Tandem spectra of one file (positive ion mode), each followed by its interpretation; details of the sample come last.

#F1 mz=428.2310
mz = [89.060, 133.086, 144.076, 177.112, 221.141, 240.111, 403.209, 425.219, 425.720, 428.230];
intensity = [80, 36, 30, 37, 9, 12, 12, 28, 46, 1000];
Low-mass fragments fit 89.060 C4H9O2+. Often a marker: 89.060 (polyethylene glycol unit); isomers are possible. No formula scored well. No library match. Observed at 3.7 min.

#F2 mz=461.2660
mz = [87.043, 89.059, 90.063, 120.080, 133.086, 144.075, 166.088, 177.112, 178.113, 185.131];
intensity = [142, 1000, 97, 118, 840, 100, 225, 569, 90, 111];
Low-mass fragments fit 89.059 C4H9O2+, 87.043 C4H7O2+. Often a marker: 89.059 (polyethylene glycol unit); isomers are possible. No formula scored well. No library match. Observed at 3.8 min.

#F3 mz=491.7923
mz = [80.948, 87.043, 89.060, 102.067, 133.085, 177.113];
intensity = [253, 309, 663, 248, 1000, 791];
Low-mass fragments fit 89.060 C4H9O2+, 87.043 C4H7O2+. Often a marker: 89.060 (polyethylene glycol unit); isomers are possible. No formula scored well. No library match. Observed at 3.9 min.

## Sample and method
Organism or sample type: Homo sapiens
Acquired on: maXis
Preparation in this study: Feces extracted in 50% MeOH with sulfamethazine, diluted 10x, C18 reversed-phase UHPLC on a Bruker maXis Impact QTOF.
Material: feces
Treatment: no buffer
Extract: 50% methanol
Clinical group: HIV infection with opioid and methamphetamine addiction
Method: C18 RP-UHPLC, Bruker maXis Impact
Study: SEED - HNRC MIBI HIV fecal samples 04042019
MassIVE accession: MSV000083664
